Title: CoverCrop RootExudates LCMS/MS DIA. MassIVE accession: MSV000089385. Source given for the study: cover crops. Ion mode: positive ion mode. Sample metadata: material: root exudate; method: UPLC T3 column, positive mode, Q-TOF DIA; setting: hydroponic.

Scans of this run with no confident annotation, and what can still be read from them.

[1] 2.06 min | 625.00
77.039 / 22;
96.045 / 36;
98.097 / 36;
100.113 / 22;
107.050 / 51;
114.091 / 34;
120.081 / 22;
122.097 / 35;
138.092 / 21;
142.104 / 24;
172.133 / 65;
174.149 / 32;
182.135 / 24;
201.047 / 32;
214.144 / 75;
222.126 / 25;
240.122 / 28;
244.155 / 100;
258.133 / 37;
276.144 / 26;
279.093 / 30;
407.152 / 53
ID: Reads as inorganic or metal-containing ion. A better scan would help confirm this.

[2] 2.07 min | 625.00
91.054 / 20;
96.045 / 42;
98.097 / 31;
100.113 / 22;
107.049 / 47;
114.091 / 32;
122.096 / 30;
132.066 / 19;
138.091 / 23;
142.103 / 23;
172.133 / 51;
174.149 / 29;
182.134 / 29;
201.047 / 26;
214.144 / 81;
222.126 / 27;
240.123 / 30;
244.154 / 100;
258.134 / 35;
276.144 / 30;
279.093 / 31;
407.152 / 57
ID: Reads as inorganic or metal-containing ion. A better scan would help confirm this.

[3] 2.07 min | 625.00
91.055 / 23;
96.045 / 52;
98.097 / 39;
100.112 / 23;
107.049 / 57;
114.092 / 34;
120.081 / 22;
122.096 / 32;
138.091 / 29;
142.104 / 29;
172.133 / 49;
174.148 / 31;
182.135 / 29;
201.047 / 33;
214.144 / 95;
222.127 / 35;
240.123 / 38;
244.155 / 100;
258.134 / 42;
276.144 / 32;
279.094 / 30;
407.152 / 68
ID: Reads as inorganic or metal-containing ion. A better scan would help confirm this.

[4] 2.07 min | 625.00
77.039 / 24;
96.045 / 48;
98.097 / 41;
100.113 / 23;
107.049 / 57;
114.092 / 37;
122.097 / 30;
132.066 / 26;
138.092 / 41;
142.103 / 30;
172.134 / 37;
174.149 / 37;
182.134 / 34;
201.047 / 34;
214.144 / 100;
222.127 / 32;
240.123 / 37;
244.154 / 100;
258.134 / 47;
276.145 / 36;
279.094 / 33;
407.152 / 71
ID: Reads as inorganic or metal-containing ion. A better scan would help confirm this.

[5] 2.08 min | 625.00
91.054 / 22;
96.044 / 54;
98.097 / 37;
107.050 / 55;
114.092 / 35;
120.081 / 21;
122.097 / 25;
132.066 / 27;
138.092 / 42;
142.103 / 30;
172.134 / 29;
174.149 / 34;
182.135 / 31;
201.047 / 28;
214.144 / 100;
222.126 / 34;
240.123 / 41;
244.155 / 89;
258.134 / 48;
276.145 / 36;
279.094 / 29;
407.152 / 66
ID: Reads as inorganic or metal-containing ion. A better scan would help confirm this.

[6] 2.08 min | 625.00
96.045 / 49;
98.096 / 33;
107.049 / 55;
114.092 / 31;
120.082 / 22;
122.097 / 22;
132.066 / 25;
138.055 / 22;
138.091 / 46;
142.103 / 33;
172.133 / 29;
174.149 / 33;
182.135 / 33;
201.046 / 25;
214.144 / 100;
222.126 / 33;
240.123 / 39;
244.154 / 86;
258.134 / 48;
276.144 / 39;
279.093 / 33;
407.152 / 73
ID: Reads as inorganic or metal-containing ion. A better scan would help confirm this.

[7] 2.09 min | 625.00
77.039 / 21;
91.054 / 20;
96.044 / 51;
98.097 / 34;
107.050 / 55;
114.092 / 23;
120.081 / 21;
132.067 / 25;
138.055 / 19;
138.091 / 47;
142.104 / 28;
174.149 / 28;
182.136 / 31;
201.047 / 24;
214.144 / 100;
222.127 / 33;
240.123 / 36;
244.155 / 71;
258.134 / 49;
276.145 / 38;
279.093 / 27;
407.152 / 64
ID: Reads as inorganic or metal-containing ion. A better scan would help confirm this.

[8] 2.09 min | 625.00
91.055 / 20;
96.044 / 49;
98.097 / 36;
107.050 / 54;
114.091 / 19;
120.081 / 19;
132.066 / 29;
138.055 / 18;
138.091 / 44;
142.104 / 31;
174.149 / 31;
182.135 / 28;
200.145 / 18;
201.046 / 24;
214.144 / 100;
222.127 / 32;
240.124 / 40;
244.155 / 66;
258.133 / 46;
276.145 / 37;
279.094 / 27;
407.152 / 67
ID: Reads as inorganic or metal-containing ion. A better scan would help confirm this.

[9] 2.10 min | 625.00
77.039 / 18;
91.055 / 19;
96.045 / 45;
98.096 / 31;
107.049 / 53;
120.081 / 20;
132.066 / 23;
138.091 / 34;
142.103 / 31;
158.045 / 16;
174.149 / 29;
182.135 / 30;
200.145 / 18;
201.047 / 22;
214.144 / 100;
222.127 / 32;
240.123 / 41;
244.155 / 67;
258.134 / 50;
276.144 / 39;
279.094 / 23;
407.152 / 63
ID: Reads as inorganic or metal-containing ion. A better scan would help confirm this.

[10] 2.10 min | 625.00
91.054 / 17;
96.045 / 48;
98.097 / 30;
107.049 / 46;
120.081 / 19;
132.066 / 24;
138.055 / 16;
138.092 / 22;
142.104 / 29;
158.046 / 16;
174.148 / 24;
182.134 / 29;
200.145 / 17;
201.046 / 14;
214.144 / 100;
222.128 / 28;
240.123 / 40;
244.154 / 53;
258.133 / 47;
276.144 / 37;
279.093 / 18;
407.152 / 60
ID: Reads as inorganic or metal-containing ion. A better scan would help confirm this.

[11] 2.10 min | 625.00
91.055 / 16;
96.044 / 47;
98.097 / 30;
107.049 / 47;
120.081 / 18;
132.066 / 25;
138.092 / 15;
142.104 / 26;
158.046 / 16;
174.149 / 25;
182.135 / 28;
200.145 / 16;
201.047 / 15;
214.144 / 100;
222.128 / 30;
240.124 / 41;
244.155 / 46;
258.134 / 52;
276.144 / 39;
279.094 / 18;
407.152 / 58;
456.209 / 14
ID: Reads as inorganic or metal-containing ion. A better scan would help confirm this.

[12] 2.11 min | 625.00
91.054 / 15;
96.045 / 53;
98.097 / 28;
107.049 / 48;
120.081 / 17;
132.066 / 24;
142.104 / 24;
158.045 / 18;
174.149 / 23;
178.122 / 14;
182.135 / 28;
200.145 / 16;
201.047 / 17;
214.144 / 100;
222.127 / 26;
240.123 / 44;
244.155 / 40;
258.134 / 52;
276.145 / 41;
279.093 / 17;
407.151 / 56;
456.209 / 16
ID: Reads as inorganic or metal-containing ion. A better scan would help confirm this.

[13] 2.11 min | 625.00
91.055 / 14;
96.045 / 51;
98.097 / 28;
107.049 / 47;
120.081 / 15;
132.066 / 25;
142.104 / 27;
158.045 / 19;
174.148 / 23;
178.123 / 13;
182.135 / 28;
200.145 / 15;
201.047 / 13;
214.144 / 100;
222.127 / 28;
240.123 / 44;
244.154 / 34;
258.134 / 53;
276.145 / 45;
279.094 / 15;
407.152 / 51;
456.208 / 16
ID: Reads as inorganic or metal-containing ion. A better scan would help confirm this.

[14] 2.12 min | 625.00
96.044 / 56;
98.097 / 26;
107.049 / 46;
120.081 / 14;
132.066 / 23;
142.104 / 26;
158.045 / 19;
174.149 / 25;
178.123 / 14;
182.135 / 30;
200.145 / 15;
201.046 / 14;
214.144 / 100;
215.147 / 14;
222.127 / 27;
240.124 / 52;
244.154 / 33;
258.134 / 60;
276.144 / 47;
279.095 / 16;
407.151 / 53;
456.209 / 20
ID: Reads as inorganic or metal-containing ion. A better scan would help confirm this.

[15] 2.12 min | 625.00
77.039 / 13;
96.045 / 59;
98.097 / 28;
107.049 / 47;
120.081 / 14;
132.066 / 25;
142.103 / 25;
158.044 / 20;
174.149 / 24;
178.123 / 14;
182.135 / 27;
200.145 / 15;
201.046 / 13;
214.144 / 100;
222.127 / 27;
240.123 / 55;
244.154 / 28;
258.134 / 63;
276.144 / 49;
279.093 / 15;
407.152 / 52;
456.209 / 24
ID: Reads as inorganic or metal-containing ion. A better scan would help confirm this.

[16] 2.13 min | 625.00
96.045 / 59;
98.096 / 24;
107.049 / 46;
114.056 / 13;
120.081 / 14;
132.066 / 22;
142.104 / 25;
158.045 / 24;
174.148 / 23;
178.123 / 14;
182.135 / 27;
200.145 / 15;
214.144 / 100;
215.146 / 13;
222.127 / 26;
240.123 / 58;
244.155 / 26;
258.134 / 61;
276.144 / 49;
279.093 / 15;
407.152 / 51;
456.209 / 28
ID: Reads as inorganic or metal-containing ion. A better scan would help confirm this.

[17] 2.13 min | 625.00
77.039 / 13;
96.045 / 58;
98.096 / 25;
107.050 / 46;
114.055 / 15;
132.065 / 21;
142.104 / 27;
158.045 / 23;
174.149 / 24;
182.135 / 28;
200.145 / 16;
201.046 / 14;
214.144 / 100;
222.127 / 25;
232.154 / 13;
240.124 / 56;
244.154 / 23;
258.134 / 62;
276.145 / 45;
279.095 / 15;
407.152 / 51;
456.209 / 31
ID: Reads as inorganic or metal-containing ion. A better scan would help confirm this.

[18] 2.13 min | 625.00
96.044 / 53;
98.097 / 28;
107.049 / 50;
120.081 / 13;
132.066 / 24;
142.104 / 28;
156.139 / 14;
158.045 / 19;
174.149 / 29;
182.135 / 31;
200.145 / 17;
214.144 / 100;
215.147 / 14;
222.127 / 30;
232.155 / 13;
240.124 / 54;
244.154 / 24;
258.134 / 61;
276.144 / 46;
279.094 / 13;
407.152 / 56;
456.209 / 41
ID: Reads as inorganic or metal-containing ion. A better scan would help confirm this.

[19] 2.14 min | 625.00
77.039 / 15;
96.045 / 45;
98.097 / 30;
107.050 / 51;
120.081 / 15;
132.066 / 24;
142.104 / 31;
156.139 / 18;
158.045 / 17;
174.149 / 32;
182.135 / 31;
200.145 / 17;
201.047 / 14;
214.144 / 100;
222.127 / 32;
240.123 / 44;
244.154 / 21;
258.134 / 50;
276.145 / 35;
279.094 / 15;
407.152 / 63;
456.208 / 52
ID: Reads as inorganic or metal-containing ion. A better scan would help confirm this.

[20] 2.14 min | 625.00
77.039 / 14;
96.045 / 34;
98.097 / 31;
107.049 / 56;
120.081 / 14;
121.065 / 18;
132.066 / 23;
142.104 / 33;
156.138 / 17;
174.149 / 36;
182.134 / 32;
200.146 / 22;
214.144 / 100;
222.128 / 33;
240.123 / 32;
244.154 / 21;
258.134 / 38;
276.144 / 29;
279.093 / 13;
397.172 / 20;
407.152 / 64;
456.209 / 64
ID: Reads as inorganic or metal-containing ion. A better scan would help confirm this.

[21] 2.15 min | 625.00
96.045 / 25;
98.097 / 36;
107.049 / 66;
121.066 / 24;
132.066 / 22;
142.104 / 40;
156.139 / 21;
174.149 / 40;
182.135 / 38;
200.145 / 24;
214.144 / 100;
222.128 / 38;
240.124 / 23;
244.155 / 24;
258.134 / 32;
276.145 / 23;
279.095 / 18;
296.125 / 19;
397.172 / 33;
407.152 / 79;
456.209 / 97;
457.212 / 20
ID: Reads as inorganic or metal-containing ion. A better scan would help confirm this.

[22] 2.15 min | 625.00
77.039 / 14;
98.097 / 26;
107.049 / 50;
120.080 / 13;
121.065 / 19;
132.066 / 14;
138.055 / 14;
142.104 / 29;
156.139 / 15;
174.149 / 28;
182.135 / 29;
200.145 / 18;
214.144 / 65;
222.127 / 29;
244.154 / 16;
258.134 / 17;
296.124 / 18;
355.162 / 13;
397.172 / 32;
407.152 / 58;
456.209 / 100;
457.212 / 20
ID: Reads as inorganic or metal-containing ion. A better scan would help confirm this.
